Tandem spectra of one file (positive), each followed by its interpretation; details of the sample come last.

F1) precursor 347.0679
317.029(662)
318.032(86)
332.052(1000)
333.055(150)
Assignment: Likely metal adduct ion. A better scan would help confirm this. tR 8.7 min.

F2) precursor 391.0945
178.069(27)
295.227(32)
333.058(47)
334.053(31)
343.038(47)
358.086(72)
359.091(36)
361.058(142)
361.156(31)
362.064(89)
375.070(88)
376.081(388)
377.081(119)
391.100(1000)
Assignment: Likely metal adduct ion. tR 10.1 min.

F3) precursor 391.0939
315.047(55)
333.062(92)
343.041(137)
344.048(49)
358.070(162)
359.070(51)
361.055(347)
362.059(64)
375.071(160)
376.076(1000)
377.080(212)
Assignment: Likely metal adduct ion. tR 10.1 min.

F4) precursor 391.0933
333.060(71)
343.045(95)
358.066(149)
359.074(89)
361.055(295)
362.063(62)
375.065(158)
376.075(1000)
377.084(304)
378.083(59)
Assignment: Likely metal adduct ion. tR 10.1 min.

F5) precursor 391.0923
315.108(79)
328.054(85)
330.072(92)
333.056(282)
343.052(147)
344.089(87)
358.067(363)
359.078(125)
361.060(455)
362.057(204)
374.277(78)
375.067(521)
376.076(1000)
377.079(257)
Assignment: Likely metal adduct ion. tR 10.6 min.

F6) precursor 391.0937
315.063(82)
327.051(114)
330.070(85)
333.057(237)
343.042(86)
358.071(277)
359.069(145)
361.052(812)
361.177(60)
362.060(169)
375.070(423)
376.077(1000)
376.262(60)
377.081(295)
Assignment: Likely metal adduct ion. tR 10.6 min.

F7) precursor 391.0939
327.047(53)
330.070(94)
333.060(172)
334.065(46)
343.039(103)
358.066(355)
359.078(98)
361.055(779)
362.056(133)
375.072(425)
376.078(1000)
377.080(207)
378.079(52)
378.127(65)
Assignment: Likely metal adduct ion. tR 10.7 min.

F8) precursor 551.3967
93.073(164)
95.086(206) "C7H11+"
107.085(231) "C8H11+"
109.100(232) "C8H13+"
135.116(661) "C10H15+"
153.128(1000) "C10H17O+"
154.130(117)
303.232(269) "C20H31O2+"
321.241(281) "C20H33O3+"
322.247(80)
339.255(274) "C20H35O4+"
340.261(171)
473.358(457) "C30H49O4+ (loss of C2H6O3)"
474.370(180)
Assignment: Ion formula probably C32H55O7+. tR 17.6 min.

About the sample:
Species: Eremophila abietina
MS platform: micrOTOF-Q II
Preparation in this study: Leaf material extracted (weight normalised), 50% acetonitrile extract, LC-MS/MS on micrOTOF-Q II, used for feature-based molecular networking.
Phylogenetic clade: h11
Material: leaf extract
Setting: eremean
Title: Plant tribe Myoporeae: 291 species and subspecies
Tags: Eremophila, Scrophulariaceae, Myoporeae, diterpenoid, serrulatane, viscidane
